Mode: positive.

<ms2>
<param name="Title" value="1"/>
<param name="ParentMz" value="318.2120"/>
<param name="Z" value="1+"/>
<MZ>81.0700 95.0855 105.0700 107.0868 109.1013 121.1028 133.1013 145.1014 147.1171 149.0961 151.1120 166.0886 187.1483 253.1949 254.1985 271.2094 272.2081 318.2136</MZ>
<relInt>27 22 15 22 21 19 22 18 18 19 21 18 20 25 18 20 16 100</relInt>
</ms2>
Best ion formula, uncertain: C20H29O3+. What was isolated is the M+1 isotope of that ion. (p = 0.70). Retention 3.4 min.

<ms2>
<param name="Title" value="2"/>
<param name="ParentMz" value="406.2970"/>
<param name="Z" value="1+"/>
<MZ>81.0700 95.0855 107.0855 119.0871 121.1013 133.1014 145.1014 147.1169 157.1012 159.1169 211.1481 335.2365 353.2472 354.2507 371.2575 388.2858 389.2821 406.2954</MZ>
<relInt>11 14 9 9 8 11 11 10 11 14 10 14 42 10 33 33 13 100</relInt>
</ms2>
Best ion formula, uncertain: C24H40NO4+. A better scan would help confirm this. (p = 0.86). Retention 3.4 min.
Assigned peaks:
  406.2954 precursor
  388.2858 C24H38NO3+ (loss of H2O)
  371.2575 C24H35O3+ (loss of H2O + NH3)
  353.2472 C24H33O2+ (loss of 2 H2O + NH3)
  335.2365 C24H31O+ (loss of H9NO3)
  211.1481 C16H19+
  159.1169 C12H15+
  157.1012 C12H13+
  147.1169 C11H15+
  145.1014 C11H13+
  133.1014 C10H13+
  121.1013 C9H13+
  107.0855 C8H11+
  95.0855 C7H11+
  81.0700 C6H9+

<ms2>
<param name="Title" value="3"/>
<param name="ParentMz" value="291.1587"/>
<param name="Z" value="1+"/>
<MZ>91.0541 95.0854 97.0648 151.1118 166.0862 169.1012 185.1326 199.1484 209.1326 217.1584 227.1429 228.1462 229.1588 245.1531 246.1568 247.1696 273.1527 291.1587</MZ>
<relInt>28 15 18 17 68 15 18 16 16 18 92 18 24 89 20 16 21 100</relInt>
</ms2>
C17H23O4+; most likely C17H22O4 as [M+H]+. No structure assigned. (p = 0.71). Retention 3.4 min.
Assigned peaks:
  291.1587 precursor
  247.1696 C16H23O2+ (loss of CO2)
  245.1531 C16H21O2+ (loss of CH2O2)
  229.1588 C16H21O+ (loss of CH2O3)
  227.1429 C16H19O+ (loss of CH2O2 + H2O)
  217.1584 C15H21O+ (loss of C2H2O3)
  209.1326 C16H17+ (loss of CH6O4)
  199.1484 C15H19+ (loss of C2H4O4)
  185.1326 C14H17+
  169.1012 C13H13+
  151.1118 C10H15O+
  97.0648 C6H9O+
  95.0854 C7H11+
  91.0541 C7H7+

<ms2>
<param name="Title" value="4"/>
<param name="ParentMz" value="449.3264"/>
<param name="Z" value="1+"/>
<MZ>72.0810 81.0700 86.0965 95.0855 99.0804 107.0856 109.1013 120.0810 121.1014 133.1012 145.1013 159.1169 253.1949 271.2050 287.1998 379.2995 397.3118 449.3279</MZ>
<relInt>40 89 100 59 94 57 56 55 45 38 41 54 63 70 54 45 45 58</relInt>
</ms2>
By mass alone: 159.1169 C12H15+, 145.1013 C11H13+, 133.1012 C10H13+, 121.1014 C9H13+, 120.0810 C8H10N+, 109.1013 C8H13+, 107.0856 C8H11+, 95.0855 C7H11+, 86.0965 C5H12N+, 81.0700 C6H9+, 72.0810 C4H10N+. Formula candidates: C28H41N4O+ (96% of fragment height). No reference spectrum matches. Retention 3.4 min.

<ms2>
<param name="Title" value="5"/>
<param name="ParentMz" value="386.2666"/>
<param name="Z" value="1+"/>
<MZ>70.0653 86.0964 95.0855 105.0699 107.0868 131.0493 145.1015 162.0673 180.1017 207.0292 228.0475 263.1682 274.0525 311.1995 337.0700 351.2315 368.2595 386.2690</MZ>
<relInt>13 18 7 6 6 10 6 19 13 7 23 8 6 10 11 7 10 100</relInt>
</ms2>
Best ion formula, uncertain: C24H36NO3+. (p = 0.74). Retention 3.4 min.
Assigned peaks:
  386.2690 precursor
  368.2595 C24H34NO2+ (loss of H2O)
  351.2315 C24H31O2+ (loss of H2O + NH3)
  311.1995 C21H27O2+ (loss of C3H9NO)
  180.1017 C10H14NO2+
  145.1015 C11H13+
  131.0493 C9H7O+
  107.0868 C8H11+
  105.0699 C8H9+
  95.0855 C7H11+
  86.0964 C5H12N+
  70.0653 C4H8N+

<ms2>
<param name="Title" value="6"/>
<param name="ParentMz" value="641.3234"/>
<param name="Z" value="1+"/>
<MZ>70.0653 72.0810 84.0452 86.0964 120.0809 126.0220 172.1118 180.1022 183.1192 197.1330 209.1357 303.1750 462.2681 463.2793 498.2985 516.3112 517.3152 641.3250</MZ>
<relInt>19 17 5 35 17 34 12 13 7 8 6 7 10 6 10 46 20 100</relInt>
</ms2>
By mass alone: 120.0809 C8H10N+, 86.0964 C5H12N+, 84.0452 C4H6NO+, 72.0810 C4H10N+, 70.0653 C4H8N+. No confident formula. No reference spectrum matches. Retention 3.4 min.

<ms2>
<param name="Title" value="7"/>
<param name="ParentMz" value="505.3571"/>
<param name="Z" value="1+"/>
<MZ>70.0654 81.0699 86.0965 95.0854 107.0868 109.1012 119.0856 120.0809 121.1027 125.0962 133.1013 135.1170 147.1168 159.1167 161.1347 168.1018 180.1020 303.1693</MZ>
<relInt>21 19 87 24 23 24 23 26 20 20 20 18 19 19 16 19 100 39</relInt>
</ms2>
By mass alone: 159.1167 C12H15+, 147.1168 C11H15+, 135.1170 C10H15+, 133.1013 C10H13+, 120.0809 C8H10N+, 119.0856 C9H11+, 109.1012 C8H13+, 107.0868 C8H11+, 95.0854 C7H11+, 86.0965 C5H12N+, 81.0699 C6H9+, 70.0654 C4H8N+. No confident formula. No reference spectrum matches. Retention 3.4 min.

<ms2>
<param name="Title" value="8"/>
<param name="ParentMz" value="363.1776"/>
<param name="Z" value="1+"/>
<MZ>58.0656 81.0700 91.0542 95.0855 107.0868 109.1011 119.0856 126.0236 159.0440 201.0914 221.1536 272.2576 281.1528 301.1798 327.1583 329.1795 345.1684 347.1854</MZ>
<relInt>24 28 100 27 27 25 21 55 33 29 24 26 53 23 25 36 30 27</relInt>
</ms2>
C20H27O6+; most likely C20H26O6 as [M+H]+. No structure assigned. (p = 0.82). Retention 3.4 min.
Assigned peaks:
  345.1684 C20H25O5+ (loss of H2O)
  327.1583 C20H23O4+ (loss of 2 H2O)
  301.1798 C19H25O3+ (loss of CH2O3)
  281.1528 C19H21O2+ (loss of CH6O4)
  221.1536 C14H21O2+
  201.0914 C13H13O2+
  159.0440 C10H7O2+
  119.0856 C9H11+
  109.1011 C8H13+
  107.0868 C8H11+
  95.0855 C7H11+
  91.0542 C7H7+
  81.0700 C6H9+

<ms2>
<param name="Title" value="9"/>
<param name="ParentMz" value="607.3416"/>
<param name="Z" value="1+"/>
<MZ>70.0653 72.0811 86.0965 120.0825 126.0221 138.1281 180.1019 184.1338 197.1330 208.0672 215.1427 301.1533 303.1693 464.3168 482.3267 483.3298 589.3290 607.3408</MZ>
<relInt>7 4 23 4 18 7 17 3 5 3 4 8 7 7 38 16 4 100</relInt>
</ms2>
Mass differences fit H2O to 589.3290. By mass alone: 138.1281 C9H16N+, 86.0965 C5H12N+, 72.0811 C4H10N+, 70.0653 C4H8N+. Formula candidates: C32H51N2O7S+ (96% of fragment height). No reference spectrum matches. Retention 3.4 min.

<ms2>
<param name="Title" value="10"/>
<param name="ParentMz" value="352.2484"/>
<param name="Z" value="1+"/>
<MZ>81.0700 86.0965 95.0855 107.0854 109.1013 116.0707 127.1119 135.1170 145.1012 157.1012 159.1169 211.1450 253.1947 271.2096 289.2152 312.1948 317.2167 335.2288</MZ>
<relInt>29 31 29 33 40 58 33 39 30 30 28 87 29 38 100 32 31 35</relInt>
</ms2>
Best ion formula, uncertain: C20H34NO4+. (p = 0.58). Retention 3.4 min.
Assigned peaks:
  289.2152 C19H29O2+ (loss of CH5NO2)
  253.1947 C19H25+ (loss of CH9NO4)
  159.1169 C12H15+
  157.1012 C12H13+
  145.1012 C11H13+
  135.1170 C10H15+
  127.1119 C8H15O+
  109.1013 C8H13+
  107.0854 C8H11+
  95.0855 C7H11+
  81.0700 C6H9+

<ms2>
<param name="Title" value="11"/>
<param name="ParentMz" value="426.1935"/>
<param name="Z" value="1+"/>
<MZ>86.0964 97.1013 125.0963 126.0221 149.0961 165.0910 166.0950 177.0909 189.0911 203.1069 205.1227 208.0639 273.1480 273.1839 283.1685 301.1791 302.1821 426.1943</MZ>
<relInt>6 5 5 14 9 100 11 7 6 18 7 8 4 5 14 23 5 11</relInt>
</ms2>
C21H32NO6S+; most likely C21H31NO6S as [M+H]+. No structure assigned. (p = 0.83). Retention 3.3 min.
Assigned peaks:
  426.1943 precursor
  301.1791 C19H25O3+
  283.1685 C19H23O2+
  273.1839 C18H25O2+
  273.1480 C17H21O3+
  208.0639 C7H14NO4S+
  205.1227 C13H17O2+
  203.1069 C13H15O2+
  189.0911 C12H13O2+
  177.0909 C11H13O2+
  165.0910 C10H13O2+
  149.0961 C10H13O+
  126.0221 C2H8NO3S+
  125.0963 C8H13O+
  97.1013 C7H13+
  86.0964 C5H12N+

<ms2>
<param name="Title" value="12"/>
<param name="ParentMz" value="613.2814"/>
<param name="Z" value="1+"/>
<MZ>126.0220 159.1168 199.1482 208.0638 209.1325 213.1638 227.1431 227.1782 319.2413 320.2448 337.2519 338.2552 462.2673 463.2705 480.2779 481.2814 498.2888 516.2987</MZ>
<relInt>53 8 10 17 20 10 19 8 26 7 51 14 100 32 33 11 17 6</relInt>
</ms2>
[M+NH4]+ of C26H45NO10S2; a weak lead is 3-Sulfocholyltaurine, CC(CCC(=O)NCCS(=O)(=O)O)C1CCC2C3C(O)CC4CC(OS(=O)(=O)O)CCC4(C)C3CC(O)C12C or something close to it. (p = 0.52). Retention 3.3 min.
Assigned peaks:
  516.2987 C26H46NO7S+ (loss of H3NO3S)
  498.2888 C23H48NO6S2+
  227.1782 C17H23+
  227.1431 C16H19O+
  213.1638 C16H21+
  208.0638 C7H14NO4S+
  199.1482 C15H19+
  159.1168 C12H15+
  126.0220 C2H8NO3S+
Ranked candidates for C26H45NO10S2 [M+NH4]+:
  3-Sulfocholyltaurine, CC(CCC(=O)NCCS(=O)(=O)O)C1CCC2C3C(O)CC4CC(OS(=O)(=O)O)CCC4(C)C3CC(O)C12C, p=0.28
  CC(CCC(=O)NCCS(=O)(=O)O)C1CCC2C3C(OS(=O)(=O)O)CC4CC(O)CCC4(C)C3CC(O)C12C, p=0.14
  CC(CCC(=O)NCCS(=O)(=O)O)C1CCC2C3C(O)CC4CC(O)CCC4(C)C3CC(OS(=O)(=O)O)C12C (in silico), p=0.03
  not listed, p=0.55

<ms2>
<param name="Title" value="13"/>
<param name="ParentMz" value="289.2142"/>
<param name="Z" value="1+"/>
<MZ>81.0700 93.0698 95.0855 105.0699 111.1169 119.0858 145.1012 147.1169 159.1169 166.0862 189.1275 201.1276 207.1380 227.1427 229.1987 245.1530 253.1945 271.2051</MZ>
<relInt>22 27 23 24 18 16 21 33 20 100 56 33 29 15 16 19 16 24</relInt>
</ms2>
Best ion formula, uncertain: C19H29O2+. A better scan would help confirm this. (p = 0.53). Retention 3.4 min.
Assigned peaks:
  271.2051 C19H27O+ (loss of H2O)
  253.1945 C19H25+ (loss of 2 H2O)
  245.1530 C16H21O2+ (loss of C3H8)
  227.1427 C16H19O+ (loss of C3H10O)
  207.1380 C13H19O2+ (loss of C6H10)
  201.1276 C14H17O+ (loss of C5H12O)
  189.1275 C13H17O+
  159.1169 C12H15+
  147.1169 C11H15+
  145.1012 C11H13+
  119.0858 C9H11+
  111.1169 C8H15+
  105.0699 C8H9+
  95.0855 C7H11+
  93.0698 C7H9+
  81.0700 C6H9+

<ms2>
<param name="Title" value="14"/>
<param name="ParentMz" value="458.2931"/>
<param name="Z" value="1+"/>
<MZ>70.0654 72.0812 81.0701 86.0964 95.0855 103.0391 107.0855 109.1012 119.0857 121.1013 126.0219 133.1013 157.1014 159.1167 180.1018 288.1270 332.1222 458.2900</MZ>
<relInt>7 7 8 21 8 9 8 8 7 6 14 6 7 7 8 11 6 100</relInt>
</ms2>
Best ion formula, uncertain: C27H40NO5+. A better scan would help confirm this. (p = 0.82). Retention 3.4 min.
Assigned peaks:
  458.2900 precursor
  180.1018 C10H14NO2+
  159.1167 C12H15+
  157.1014 C12H13+
  133.1013 C10H13+
  121.1013 C9H13+
  119.0857 C9H11+
  109.1012 C8H13+
  107.0855 C8H11+
  103.0391 C4H7O3+
  95.0855 C7H11+
  86.0964 C5H12N+
  81.0701 C6H9+
  72.0812 C4H10N+
  70.0654 C4H8N+

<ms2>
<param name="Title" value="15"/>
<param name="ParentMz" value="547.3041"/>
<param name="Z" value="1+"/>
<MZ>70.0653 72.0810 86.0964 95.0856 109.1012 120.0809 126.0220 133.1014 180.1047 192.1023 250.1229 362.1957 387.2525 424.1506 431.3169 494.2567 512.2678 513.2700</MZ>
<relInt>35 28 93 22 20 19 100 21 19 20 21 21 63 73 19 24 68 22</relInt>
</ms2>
Best ion formula, uncertain: C26H47N2O8S+. This ion alone may not settle the call. (p = 0.83). Retention 3.4 min.
Assigned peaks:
  512.2678 C26H42NO7S+ (loss of H2O + NH3)
  494.2567 C26H40NO6S+ (loss of 2 H2O + NH3)
  431.3169 C24H47O4S+
  387.2525 C24H35O4+
  250.1229 C17H16NO+
  192.1023 C11H14NO2+
  180.1047 C7H18NO2S+
  133.1014 C10H13+
  126.0220 C2H8NO3S+
  120.0809 C8H10N+
  109.1012 C8H13+
  95.0856 C7H11+
  86.0964 C5H12N+
  72.0810 C4H10N+
  70.0653 C4H8N+

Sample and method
Organism: Mus musculus
Mass spectrometer: Q-Exactive
Study design: Fecal pellets were collected repeatedly over several weeks from male LDLR knockout mice on a high-fat diet. Mice were housed either in a chamber with intermittent hypoxia (IHH) or on the counter in room air, with different exposure durations. The study looks at how the exposure changes the fecal metabolome over time.
Preparation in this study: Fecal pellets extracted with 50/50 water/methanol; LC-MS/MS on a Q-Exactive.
Run details: dose: 6 weeks; treatment: intermittent hypoxia (IHH); genotype: LDLR knockout; material: feces; medium: high-fat diet; setting: In chamber; time: collection 7; latitude and longitude as deposited: 32.84 N, 117.26 W; extract: 50/50 water/methanol; cage: 6
Project: Mouse Fecal Metabolites
